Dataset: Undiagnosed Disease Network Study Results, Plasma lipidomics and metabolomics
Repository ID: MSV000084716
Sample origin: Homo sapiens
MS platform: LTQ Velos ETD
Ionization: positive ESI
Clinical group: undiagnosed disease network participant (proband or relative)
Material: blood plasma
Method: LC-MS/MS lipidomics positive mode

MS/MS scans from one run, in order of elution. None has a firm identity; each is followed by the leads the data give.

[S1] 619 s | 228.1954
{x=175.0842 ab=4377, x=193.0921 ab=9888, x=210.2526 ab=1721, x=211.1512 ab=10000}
Ion formula probably C13H26NO2+. Some main peaks are unassigned, so the spectrum may be mixed.

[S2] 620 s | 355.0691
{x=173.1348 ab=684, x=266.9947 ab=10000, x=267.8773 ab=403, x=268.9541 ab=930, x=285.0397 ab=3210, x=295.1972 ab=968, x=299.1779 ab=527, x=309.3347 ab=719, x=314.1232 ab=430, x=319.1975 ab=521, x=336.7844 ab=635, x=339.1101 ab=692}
Reads as siloxane background ion. A better scan would help confirm this. Estimated probability 0.93.

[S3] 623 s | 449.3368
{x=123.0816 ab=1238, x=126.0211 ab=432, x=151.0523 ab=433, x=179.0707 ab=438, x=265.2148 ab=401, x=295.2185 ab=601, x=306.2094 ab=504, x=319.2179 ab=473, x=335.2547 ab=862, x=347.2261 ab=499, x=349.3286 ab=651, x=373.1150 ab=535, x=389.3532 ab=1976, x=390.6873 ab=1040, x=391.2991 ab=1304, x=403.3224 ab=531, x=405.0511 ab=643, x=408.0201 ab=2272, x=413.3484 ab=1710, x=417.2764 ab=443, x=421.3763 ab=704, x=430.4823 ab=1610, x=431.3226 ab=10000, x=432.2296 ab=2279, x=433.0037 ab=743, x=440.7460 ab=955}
Ion formula probably C26H45N2O4+.

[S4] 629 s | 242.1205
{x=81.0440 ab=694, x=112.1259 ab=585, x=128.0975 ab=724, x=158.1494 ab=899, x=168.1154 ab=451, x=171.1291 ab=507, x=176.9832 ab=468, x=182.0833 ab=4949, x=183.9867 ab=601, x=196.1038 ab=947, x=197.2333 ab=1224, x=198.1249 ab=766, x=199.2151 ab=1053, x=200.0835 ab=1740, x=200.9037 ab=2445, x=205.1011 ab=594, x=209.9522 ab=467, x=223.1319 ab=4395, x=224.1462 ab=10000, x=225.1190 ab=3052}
Ion formula probably C12H20NO2S+. A better scan would help confirm this. Some main peaks are unassigned, so the spectrum may be mixed.

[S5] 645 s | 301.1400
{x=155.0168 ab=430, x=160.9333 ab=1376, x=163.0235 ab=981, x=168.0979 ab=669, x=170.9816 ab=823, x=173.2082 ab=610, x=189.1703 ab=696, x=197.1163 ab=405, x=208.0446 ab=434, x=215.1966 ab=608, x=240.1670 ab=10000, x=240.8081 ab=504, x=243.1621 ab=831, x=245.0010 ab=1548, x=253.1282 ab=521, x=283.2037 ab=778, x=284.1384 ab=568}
Ion formula probably C16H22NaO4+. A better scan would help confirm this. Some main peaks are unassigned, so the spectrum may be mixed.

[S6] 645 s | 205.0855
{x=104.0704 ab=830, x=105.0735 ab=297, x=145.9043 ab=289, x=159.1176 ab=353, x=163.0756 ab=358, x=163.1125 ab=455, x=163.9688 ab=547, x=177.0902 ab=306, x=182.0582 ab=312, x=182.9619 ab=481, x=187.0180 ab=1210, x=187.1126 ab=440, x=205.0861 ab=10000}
Ion formula probably C12H13O3+. A better scan would help confirm this.

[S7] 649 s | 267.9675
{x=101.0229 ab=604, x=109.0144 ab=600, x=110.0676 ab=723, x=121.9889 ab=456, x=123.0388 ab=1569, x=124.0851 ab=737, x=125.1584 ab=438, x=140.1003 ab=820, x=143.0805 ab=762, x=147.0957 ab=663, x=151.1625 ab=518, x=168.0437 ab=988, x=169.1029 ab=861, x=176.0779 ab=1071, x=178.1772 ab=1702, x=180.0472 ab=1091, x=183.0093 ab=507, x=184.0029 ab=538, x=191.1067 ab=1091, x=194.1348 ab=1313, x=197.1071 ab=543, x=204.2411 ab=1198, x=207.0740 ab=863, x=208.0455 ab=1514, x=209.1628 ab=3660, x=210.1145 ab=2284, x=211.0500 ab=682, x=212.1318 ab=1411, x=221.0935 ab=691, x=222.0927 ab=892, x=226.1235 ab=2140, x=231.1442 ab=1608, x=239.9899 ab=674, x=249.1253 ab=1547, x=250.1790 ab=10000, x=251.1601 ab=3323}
Reads as inorganic or metal-containing ion. A better scan would help confirm this. Estimated probability 0.78.

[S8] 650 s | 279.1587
{x=149.0233 ab=10000 assignment=C8H5O3+, x=229.9238 ab=1059}
Ion C16H23O4+, likely [M+H]+ of C16H22O4; structure open. Likely class: Benzene and substituted derivatives. Estimated probability 0.92.
Structure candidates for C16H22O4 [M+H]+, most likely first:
Dibutyl phthalate, CCCCOC(=O)c1ccccc1C(=O)OCCCC 0.30
Diisobutyl phthalate, CC(C)COC(=O)c1ccccc1C(=O)OCC(C)C 0.08
MEHP, CCCCC(CC)COC(=O)c1ccccc1C(=O)O 0.05
Octyl hydrogen phthalate, CCCCCCCCOC(=O)c1ccccc1C(=O)O 0.05
something else 0.52

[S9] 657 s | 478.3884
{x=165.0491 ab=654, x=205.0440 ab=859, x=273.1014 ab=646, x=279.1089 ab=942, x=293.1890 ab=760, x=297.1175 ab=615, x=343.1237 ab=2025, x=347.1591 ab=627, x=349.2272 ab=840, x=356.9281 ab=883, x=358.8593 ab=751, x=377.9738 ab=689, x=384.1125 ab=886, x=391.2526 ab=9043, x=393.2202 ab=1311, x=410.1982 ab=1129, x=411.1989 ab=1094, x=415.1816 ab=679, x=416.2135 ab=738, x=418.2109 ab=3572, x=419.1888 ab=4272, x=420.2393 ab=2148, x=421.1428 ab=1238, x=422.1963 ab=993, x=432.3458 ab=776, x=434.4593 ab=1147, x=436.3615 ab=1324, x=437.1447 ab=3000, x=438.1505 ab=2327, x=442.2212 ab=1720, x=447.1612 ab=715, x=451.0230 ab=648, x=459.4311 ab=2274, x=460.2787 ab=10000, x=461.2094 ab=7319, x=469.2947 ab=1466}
Ion formula probably C29H52NO4+. Some main peaks are unassigned, so the spectrum may be mixed.

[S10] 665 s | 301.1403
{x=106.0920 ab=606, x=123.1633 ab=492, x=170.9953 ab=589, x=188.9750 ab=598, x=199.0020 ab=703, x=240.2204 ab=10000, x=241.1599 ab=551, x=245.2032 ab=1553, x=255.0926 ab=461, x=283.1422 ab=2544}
Ion formula probably C16H22NaO4+. A better scan would help confirm this. Some main peaks are unassigned, so the spectrum may be mixed.

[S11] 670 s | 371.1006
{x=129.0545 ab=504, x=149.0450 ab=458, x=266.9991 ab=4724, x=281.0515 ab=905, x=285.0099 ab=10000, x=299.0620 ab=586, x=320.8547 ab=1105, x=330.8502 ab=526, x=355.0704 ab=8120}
Reads as siloxane background ion. A better scan would help confirm this. Estimated probability 0.93.

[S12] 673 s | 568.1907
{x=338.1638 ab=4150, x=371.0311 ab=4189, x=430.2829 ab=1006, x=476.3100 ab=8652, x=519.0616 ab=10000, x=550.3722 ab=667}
Reads as siloxane background ion. A better scan would help confirm this. Estimated probability 0.93.

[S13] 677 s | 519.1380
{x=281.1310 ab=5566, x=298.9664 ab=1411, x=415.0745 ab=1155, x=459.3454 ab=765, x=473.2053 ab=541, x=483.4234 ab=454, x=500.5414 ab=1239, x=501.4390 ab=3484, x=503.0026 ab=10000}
Reads as siloxane background ion. A better scan would help confirm this. Estimated probability 0.93.

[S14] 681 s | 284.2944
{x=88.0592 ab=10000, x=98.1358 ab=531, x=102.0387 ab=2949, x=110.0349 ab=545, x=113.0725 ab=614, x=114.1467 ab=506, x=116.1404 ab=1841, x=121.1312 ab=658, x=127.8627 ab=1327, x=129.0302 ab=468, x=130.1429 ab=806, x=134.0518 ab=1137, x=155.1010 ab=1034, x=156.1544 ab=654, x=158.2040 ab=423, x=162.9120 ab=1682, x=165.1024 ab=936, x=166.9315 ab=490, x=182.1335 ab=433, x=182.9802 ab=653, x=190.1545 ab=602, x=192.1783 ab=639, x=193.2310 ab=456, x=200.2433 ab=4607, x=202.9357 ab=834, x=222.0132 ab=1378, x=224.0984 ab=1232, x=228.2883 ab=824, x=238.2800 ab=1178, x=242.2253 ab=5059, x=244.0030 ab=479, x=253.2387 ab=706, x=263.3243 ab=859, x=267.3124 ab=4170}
Ion formula probably C18H38NO+. Some main peaks are unassigned, so the spectrum may be mixed.

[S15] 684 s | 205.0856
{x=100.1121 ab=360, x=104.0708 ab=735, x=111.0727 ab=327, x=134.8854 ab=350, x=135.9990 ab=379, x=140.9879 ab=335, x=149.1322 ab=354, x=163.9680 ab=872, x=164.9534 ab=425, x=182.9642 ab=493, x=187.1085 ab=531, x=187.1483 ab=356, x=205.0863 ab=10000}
Ion formula probably C12H13O3+. A better scan would help confirm this.

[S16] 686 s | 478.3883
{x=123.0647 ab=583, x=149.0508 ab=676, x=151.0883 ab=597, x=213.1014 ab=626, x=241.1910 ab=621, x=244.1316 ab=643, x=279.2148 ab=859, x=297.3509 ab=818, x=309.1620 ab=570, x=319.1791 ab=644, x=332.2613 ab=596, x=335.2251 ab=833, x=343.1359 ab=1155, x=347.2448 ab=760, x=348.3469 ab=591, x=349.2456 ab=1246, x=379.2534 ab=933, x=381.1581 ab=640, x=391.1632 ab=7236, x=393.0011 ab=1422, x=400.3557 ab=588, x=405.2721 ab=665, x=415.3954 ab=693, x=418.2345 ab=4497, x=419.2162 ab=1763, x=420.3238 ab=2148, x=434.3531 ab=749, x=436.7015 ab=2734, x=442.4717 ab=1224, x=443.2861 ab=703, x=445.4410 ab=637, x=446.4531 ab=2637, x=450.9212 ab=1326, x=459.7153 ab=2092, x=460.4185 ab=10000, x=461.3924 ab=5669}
Ion formula probably C29H52NO4+. Some main peaks are unassigned, so the spectrum may be mixed.
